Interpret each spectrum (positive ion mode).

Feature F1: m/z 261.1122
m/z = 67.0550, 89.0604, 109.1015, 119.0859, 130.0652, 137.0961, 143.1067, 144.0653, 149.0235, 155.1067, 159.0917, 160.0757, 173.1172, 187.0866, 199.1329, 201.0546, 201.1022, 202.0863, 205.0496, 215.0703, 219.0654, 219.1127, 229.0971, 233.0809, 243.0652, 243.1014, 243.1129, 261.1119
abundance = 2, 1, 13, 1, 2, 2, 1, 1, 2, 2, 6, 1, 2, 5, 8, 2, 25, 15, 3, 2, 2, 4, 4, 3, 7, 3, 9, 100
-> Mass differences fit H2O to 243.1014, C2H4 to 233.0809, C4H8 to 205.0496. By mass alone: 159.0917 C10H11N2+, 130.0652 C9H8N+, 109.1015 C8H13+, 67.0550 C5H7+. Elutes at 30.8 min.

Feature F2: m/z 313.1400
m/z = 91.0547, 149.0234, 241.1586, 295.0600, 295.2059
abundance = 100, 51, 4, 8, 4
ann = C7H7+, C8H5O3+, -, -, -
-> Best ion formula, uncertain: C14H21N2O6+. Another ion of the same compound would help confirm this. Elutes at 30.9 min.

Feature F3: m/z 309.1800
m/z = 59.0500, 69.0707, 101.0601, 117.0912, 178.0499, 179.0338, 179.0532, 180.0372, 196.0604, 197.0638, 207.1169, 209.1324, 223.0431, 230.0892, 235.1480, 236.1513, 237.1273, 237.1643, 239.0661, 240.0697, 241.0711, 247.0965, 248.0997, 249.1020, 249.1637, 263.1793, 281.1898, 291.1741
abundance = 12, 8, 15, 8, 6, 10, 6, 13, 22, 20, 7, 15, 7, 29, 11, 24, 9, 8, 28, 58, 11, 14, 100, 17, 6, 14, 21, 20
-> Reads as calcium adduct ion (CaC16H31NS+). Elutes at 30.9 min.

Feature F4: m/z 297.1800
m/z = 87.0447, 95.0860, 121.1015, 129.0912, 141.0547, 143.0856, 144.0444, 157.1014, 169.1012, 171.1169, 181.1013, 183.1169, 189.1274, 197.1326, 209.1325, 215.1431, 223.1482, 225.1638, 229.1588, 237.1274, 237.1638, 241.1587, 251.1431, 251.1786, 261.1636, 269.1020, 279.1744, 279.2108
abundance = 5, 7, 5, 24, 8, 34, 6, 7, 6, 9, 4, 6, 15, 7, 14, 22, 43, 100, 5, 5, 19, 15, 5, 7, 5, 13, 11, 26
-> By mass alone: 121.1015 C9H13+, 95.0860 C7H11+. Elutes at 31.0 min.

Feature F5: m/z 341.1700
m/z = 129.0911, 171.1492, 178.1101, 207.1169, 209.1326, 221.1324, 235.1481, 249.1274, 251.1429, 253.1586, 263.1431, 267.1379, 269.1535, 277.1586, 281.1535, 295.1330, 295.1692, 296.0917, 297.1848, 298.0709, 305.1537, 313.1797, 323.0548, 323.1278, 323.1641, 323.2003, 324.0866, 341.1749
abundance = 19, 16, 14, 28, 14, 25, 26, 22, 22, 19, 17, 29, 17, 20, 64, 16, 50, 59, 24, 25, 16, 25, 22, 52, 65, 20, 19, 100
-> Unknown. Elutes at 31.0 min.

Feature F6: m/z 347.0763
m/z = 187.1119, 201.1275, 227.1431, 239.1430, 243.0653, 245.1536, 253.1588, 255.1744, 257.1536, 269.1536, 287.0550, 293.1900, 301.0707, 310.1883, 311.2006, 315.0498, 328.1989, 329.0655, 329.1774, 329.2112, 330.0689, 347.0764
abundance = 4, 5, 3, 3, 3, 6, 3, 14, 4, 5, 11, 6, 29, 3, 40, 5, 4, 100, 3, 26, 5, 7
ann = -, -, -, -, -, -, -, -, -, -, C15H11O6+ loss of C2H4O2, -, C16H13O6+ loss of CH2O2, -, -, C16H11O7+ loss of CH4O, -, C17H13O7+ loss of H2O, -, -, -, C17H15O8+ precursor
-> C17H15O8+; most likely C17H14O8 as [M+H]+. No structure assigned. Elutes at 31.1 min.

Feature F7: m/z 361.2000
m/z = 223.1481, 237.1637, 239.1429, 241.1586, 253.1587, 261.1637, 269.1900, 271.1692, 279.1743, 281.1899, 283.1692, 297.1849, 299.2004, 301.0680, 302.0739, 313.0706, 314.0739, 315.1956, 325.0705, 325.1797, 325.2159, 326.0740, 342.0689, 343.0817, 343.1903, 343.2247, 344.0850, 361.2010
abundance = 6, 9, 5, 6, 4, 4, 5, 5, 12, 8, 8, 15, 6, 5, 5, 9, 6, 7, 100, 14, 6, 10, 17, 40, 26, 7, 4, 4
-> Ion formula C21H29O5+; adduct and structure open. Some main peaks are unassigned, so the spectrum may be mixed. Elutes at 31.2 min.

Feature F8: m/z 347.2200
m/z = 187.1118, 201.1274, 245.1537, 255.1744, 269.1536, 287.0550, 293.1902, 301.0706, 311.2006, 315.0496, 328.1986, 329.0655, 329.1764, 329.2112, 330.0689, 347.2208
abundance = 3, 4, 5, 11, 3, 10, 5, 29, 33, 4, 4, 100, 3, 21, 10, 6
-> C21H31O4+; most likely C21H30O4 as [M+H]+. No structure assigned. Some main peaks are unassigned, so the spectrum may be mixed. Elutes at 31.2 min.

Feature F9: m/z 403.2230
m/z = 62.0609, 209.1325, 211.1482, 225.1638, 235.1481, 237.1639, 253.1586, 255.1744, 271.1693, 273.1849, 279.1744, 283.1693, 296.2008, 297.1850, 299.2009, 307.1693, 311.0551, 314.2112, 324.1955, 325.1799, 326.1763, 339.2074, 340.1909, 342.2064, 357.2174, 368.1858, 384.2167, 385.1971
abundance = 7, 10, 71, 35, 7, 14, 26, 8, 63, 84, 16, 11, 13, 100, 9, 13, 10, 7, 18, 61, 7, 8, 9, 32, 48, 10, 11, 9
ann = C2H8NO+, C16H17+, C16H19+, C17H21+, C18H19+, C18H21+, C18H21O+, C18H23O+, C18H23O2+, C18H25O2+, C20H23O+, C19H23O2+, C20H26NO+, C20H25O2+, C20H27O2+, C21H23O2+ loss of CH8N2O3, -, C20H28NO2+ loss of C2H3NO3, C21H26NO2+ loss of CH5NO3, C21H25O3+ loss of CH6N2O2, C20H24NO3+ loss of C2H7NO2, C21H27N2O2+ loss of CH2O2 + H2O, C21H26NO3+ loss of CH5NO2, C21H28NO3+ loss of CH3NO2, C21H29N2O3+ loss of CH2O2, C22H26NO4+ loss of H2O + NH3, -, -
-> Best ion formula, uncertain: C22H31N2O5+. Elutes at 31.2 min.

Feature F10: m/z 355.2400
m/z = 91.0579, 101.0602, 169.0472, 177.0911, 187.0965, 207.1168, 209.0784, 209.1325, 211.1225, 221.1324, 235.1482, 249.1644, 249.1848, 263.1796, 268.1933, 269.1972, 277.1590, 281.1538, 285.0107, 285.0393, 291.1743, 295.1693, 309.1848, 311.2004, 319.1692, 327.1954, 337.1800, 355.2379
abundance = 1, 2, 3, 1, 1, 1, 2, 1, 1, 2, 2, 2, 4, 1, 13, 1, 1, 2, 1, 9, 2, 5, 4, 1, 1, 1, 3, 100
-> By mass alone: 101.0602 C5H9O2+. Elutes at 31.3 min.

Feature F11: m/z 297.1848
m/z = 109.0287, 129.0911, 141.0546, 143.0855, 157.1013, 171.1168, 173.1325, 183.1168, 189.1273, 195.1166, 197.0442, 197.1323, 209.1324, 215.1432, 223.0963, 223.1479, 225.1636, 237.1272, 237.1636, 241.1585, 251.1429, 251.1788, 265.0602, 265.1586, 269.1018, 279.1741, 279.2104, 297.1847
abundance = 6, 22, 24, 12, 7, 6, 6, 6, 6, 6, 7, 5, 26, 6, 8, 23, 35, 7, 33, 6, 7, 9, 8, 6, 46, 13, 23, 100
ann = C6H5O2+, C7H13O2+, -, C11H11+, C12H13+, C13H15+, C13H17+, C14H15+, C13H17O+, C15H15+, -, C15H17+, C16H17+ loss of C4H8O2, C15H19O+ loss of C5H6O, -, C17H19+ loss of C3H6O2, C17H21+ loss of C3H4O2, C17H17O+ loss of C3H8O, C18H21+ loss of C2H4O2, C17H21O+ loss of C3H4O, C18H19O+ loss of C2H6O, -, -, C19H21O+ loss of CH4O, -, C20H23O+ loss of H2O, -, C20H25O2+ precursor
-> Ion formula C20H25O2+; adduct and structure open. Elutes at 31.4 min.

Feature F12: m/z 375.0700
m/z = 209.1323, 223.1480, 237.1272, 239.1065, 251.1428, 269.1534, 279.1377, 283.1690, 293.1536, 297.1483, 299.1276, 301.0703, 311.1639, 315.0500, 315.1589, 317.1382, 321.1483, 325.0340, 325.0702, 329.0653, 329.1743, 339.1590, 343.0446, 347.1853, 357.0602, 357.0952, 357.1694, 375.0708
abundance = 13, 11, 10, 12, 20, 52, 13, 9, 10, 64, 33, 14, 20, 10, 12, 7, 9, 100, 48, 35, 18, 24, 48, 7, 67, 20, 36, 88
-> C18H15O9+; most likely C18H14O9 as [M+H]+. No structure assigned. Elutes at 31.4 min.

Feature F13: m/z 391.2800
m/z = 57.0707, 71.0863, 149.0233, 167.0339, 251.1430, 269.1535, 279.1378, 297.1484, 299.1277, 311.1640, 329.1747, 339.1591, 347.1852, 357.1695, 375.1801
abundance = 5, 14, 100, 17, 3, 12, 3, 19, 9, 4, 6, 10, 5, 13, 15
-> By mass alone: 71.0863 C5H11+, 57.0707 C4H9+. Elutes at 31.5 min.

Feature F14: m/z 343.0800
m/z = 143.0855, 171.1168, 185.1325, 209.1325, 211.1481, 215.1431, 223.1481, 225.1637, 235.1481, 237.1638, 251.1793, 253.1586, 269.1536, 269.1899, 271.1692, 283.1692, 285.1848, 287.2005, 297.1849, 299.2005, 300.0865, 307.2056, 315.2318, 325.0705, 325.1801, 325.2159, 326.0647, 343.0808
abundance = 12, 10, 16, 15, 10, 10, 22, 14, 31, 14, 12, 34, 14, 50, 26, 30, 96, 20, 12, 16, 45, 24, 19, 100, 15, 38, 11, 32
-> Mass differences fit H2O to 325.0705. By mass alone: 143.0855 C11H11+. Elutes at 31.5 min.

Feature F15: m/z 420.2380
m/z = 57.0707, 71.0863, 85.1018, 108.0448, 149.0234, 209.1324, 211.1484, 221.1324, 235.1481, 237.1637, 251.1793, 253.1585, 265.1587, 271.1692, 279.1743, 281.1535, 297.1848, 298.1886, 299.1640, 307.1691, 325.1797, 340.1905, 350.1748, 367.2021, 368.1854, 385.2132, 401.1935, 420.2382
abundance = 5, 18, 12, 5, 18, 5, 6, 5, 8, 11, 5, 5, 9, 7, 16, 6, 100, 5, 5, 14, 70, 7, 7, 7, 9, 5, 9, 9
ann = C4H9+, C5H11+, C6H13+, -, C8H5O3+, C16H17+, C16H19+, C17H17+, -, C18H21+, C19H23+, C18H21O+, -, C18H23O2+, C20H23O+, -, C20H25O2+, -, C19H23O3+, C21H23O2+, C21H25O3+ loss of C2H9NO3, C21H26NO3+ loss of C2H8O3, C22H24NO3+ loss of CH10O3, -, C22H26NO4+ loss of CH8O2, -, -, C23H34NO6+ precursor
-> Best ion formula, uncertain: C23H34NO6+. Elutes at 31.5 min.

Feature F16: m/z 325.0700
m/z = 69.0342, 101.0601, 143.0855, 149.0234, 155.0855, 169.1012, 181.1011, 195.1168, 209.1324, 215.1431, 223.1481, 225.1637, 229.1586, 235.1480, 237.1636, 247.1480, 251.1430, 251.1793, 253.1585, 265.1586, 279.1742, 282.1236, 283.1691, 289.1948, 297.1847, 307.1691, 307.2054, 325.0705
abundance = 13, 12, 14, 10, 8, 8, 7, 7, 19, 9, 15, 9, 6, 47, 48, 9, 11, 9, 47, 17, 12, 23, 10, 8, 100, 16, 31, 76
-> By mass alone: 169.1012 C13H13+, 155.0855 C12H11+, 143.0855 C11H11+, 101.0601 C5H9O2+, 69.0342 C4H5O+. Elutes at 31.5 min.

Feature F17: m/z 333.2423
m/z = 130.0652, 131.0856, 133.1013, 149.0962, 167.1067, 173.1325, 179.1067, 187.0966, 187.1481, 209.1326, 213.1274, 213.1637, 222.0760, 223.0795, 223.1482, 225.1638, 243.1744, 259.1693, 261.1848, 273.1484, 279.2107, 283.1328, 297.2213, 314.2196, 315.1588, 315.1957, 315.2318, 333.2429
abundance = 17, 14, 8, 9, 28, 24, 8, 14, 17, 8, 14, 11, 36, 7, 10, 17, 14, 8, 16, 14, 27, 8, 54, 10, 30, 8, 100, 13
ann = -, C10H11+, C10H13+, C10H13O+, C10H15O2+, C13H17+, C11H15O2+, -, C14H19+, -, -, C16H21+, -, -, -, -, C17H23O+ loss of C4H10O2, C17H23O2+ loss of C4H10O, C17H25O2+ loss of C4H8O, -, C21H27+ loss of 3 H2O, -, C21H29O+ loss of 2 H2O, -, -, -, C21H31O2+ loss of H2O, C21H33O3+ precursor
-> C21H33O3+; most likely C21H32O3 as [M+H]+. No structure assigned. Elutes at 31.6 min.

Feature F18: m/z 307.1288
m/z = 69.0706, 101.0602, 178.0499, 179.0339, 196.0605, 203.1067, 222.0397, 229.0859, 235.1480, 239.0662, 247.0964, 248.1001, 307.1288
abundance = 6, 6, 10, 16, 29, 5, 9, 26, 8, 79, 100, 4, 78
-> Mass differences fit C5H8 to 239.0662. Ranked ion formulas (unconfirmed): C15H19N2O5+ 0.64. Top candidate: [M+H]+ of C15H18N2O5. Under C15H19N2O5+: peaks explained: 247.0964 C14H15O4+, 239.0662 C10H11N2O5+, 229.0859 C14H13O3+, 222.0397 C10H8NO5+, 203.1067 C13H15O2+, 196.0605 C9H10NO4+, 179.0339 C9H7O4+, 178.0499 C9H8NO3+, 101.0602 C5H9O2+, 69.0706 C5H9+. Elutes at 31.6 min.

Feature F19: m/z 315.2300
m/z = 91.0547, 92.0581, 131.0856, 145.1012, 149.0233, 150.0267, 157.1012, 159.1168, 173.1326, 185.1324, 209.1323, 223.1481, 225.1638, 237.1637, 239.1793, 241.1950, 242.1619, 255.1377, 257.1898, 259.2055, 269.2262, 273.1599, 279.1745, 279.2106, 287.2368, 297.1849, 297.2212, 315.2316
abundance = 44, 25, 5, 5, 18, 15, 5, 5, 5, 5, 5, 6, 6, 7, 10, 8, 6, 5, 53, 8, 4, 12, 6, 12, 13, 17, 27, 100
ann = C7H7+, -, C10H11+, C11H13+, -, -, C12H13+, C12H15+, C13H17+, C14H17+, -, -, C17H21+ loss of C4H10O2, C18H21+ loss of C3H10O2, C18H23+ loss of C3H8O2, C18H25+ loss of C3H6O2, -, -, C18H25O+ loss of C3H6O, C18H27O+ loss of C3H4O, C20H29+ loss of CH2O2, -, -, C21H27+ loss of 2 H2O, C20H31O+ loss of CO, -, C21H29O+ loss of H2O, C21H31O2+ precursor
-> Best ion formula, uncertain: C21H31O2+. Elutes at 31.6 min.

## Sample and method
Species: Aspergillus nidulans
Instrument: Q Exactive
Preparation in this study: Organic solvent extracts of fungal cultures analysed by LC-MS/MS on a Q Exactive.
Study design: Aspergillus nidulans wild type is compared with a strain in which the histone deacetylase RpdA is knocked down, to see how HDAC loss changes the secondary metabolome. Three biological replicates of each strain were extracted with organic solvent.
Run details: genotype: wild type; extract: organic solvent extract; strain: FGSC A4
Dataset: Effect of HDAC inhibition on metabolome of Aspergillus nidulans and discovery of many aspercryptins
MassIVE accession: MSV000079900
